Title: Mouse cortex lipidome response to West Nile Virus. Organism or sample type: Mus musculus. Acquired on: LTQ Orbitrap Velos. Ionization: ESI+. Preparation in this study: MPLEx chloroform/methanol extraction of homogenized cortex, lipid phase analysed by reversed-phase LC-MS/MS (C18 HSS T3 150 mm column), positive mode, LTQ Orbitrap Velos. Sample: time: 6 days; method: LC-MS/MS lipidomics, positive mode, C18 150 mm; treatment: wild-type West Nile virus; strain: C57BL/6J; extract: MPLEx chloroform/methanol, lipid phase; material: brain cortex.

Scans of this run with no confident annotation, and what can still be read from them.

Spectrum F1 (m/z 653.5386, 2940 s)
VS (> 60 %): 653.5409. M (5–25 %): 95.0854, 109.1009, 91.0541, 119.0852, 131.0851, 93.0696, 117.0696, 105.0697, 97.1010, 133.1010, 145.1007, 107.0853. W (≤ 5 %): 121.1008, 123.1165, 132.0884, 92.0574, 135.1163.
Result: Fragments with one fitting formula: 145.1007 C11H13+, 135.1163 C10H15+, 133.1010 C10H13+, 131.0851 C10H11+, 123.1165 C9H15+, 121.1008 C9H13+, 119.0852 C9H11+, 117.0696 C9H9+, 109.1009 C8H13+, 107.0853 C8H11+, 105.0697 C8H9+, 97.1010 C7H13+, 95.0854 C7H11+, 93.0696 C7H9+, 91.0541 C7H7+.

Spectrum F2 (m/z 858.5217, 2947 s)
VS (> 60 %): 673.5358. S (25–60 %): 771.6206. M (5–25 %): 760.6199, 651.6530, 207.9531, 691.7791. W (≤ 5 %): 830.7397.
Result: C46H78NNaO10P+; most likely C46H78NO10P as [M+Na]+. No structure assigned. Class: Glycerophospholipids. This scan alone may not settle the call.

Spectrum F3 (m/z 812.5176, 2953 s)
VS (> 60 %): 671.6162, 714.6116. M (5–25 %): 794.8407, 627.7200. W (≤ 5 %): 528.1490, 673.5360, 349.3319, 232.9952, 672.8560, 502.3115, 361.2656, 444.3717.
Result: Ion formula C47H75NO8P+; adduct and structure open. This scan alone may not settle the call. Much of the strong signal is not assigned to this ion.

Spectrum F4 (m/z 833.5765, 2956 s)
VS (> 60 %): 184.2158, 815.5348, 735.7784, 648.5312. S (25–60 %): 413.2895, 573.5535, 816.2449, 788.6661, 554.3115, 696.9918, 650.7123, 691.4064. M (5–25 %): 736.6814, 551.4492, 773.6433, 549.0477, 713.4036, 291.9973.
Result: Ion formula probably C47H82N2O8P+. This scan alone may not settle the call.

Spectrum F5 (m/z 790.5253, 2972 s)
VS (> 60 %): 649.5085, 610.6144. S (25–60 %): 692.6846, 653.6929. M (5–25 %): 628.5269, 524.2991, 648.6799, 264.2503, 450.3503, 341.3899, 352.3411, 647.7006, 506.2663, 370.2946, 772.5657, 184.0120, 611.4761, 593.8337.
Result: Ion formula probably C45H75NO8P+. The selected precursor is its M+2 isotope peak.

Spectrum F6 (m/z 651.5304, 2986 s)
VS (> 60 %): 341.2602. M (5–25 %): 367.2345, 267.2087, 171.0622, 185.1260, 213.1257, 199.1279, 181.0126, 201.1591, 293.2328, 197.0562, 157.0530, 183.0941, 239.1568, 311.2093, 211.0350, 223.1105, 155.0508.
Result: Ion formula C43H71O4+; adduct and structure open. This scan alone may not settle the call. Much of the strong signal is not assigned to this ion.

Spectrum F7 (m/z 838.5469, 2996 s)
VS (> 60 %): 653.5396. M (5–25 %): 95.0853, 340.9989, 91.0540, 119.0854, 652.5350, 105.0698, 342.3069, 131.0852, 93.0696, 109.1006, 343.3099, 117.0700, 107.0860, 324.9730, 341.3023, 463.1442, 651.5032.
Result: Ion formula C46H79NO10P+; adduct and structure open. Class: Glycerophospholipids. The selected precursor is its M+2 isotope peak.

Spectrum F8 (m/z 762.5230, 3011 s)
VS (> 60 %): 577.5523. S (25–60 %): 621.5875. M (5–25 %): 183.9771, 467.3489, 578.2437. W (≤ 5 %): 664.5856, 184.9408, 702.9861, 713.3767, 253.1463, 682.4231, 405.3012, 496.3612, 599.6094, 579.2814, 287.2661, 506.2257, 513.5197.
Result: Ion formula probably C40H77NO10P+.
Fragment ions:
467.3489 C24H52O6P+
577.5523 C38H73O3+

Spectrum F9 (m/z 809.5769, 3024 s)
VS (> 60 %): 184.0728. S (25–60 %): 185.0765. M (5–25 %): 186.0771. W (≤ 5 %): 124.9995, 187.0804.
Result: A weak lead: PE 40:6, C45H78NO8P, [M+NH4]+. This scan alone may not settle the call.
Fragment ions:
184.0728 C5H15NO4P+

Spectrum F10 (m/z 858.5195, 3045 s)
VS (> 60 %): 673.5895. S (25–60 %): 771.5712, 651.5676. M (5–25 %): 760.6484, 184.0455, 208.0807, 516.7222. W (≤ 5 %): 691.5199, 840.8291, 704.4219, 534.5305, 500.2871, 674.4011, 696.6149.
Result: C46H78NNaO10P+; most likely C46H78NO10P as [M+Na]+. No structure assigned. Class: Glycerophospholipids. This scan alone may not settle the call.
Fragment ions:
184.0455 C4H10NO7+
208.0807 C7H14NO6+
673.5895 C45H78NaO2+

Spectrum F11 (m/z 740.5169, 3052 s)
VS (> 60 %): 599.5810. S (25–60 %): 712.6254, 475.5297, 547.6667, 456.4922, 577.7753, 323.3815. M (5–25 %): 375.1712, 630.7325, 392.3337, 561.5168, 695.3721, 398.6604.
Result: Ion formula C41H75NO8P+; adduct and structure open. This scan alone may not settle the call.

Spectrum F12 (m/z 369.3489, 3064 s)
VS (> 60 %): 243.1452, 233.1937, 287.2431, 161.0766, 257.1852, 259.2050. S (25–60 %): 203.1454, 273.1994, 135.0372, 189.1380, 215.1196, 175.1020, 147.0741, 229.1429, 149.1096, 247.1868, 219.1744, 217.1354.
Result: Ion formula C27H45+; adduct and structure open. This scan alone may not settle the call. Much of the strong signal is not assigned to this ion.

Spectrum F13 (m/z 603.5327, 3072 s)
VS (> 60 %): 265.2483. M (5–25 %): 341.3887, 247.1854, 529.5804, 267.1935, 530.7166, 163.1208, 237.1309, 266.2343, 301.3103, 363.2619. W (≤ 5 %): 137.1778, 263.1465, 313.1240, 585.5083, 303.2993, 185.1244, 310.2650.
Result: Ion formula C39H71O4+; adduct and structure open. This scan alone may not settle the call.

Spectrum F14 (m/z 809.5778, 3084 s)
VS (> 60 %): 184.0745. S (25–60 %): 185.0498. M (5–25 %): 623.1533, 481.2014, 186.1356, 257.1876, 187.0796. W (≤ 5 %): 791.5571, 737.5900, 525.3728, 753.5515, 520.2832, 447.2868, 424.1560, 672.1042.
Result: Ion formula probably C45H82N2O8P+.
Fragment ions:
184.0745 C12H10NO+
753.5515 C42H78N2O7P+

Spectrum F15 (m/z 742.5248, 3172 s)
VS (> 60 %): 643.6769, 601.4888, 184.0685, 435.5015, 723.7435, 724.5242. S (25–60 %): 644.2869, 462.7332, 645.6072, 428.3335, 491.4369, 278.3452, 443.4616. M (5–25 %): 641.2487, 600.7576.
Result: Ion formula probably C41H75NO8P+. The selected precursor is its M+2 isotope peak.

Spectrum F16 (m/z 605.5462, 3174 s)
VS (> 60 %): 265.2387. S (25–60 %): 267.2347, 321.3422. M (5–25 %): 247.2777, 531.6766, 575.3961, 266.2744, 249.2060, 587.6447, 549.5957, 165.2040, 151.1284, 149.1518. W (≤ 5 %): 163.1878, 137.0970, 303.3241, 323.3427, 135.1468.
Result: Ion formula C39H73O4+; adduct and structure open. This scan alone may not settle the call.

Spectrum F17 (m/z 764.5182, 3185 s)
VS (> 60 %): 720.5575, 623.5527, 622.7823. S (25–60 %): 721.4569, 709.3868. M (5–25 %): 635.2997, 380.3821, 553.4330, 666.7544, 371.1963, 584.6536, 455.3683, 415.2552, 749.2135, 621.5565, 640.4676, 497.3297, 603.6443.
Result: Ion formula probably C43H75NO8P+. This scan alone may not settle the call. Much of the strong signal is not assigned to this ion.

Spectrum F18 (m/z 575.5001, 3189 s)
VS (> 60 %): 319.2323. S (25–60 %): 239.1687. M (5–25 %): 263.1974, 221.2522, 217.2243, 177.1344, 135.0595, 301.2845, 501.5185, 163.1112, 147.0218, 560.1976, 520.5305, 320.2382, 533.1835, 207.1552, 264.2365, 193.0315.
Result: Ion formula C37H67O4+; adduct and structure open. This scan alone may not settle the call.

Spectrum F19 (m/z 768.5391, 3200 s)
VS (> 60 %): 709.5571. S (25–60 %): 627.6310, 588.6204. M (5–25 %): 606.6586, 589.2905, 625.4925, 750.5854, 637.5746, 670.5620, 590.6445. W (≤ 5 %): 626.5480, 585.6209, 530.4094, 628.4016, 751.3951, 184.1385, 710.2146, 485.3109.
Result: Ion formula probably C43H77NO8P+. The selected precursor is its M+2 isotope peak.

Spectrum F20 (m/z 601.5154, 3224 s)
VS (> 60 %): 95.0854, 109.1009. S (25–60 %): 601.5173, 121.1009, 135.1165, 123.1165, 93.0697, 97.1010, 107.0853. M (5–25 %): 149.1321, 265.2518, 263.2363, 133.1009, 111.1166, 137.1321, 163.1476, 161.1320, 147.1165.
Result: C39H69O4+; most likely C39H70O5 as [M+H-H2O]+. No structure assigned.
Fragment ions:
93.0697 C7H9+
95.0854 C7H11+
97.1010 C7H13+
107.0853 C8H11+
109.1009 C8H13+
111.1166 C8H15+
121.1009 C9H13+
123.1165 C9H15+
133.1009 C10H13+
135.1165 C10H15+
137.1321 C10H17+
147.1165 C11H15+
149.1321 C11H17+
161.1320 C12H17+
163.1476 C12H19+
263.2363 C18H31O+
265.2518 C18H33O+
601.5173 precursor

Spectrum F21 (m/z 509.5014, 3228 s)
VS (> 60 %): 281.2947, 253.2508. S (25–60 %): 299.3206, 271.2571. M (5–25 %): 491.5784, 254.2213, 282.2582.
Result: C32H65N2O2+; most likely C32H64N2O2 as [M+H]+. No structure assigned. Class: Fatty Acyls. This scan alone may not settle the call.
Fragment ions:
253.2508 C17H33O+
281.2947 C18H37N2+
Structure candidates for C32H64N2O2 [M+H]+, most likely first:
N-[2-(tetradecanoylamino)ethyl]hexadecanamide, CCCCCCCCCCCCCCCC(=O)NCCNC(=O)CCCCCCCCCCCCC 0.45
not listed 0.55

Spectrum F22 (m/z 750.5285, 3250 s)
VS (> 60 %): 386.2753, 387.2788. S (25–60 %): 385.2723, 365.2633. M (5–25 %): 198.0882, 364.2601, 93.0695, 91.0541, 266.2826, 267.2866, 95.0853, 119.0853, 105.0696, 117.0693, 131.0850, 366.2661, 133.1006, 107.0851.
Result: Fragments with one fitting formula: 133.1006 C10H13+, 131.0850 C10H11+, 119.0853 C9H11+, 117.0693 C9H9+, 107.0851 C8H11+, 105.0696 C8H9+, 95.0853 C7H11+, 93.0695 C7H9+, 91.0541 C7H7+.

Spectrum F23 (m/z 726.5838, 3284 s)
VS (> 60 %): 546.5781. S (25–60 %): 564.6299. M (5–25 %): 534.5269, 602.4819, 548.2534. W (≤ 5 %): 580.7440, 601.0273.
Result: Ion formula probably C42H80NO8+.

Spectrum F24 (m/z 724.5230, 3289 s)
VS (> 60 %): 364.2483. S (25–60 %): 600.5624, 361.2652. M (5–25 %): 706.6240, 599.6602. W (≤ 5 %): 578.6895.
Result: Ion formula C41H75NO7P+; adduct and structure open. Class: Glycerophospholipids. This scan alone may not settle the call.
Fragment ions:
364.2483 C21H34NO4+

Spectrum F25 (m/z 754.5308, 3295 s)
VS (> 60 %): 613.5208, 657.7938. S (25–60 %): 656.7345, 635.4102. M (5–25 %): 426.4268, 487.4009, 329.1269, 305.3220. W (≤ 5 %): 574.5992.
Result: A weak lead: PE 35:1, C40H78NO8P, [M+Na]+.
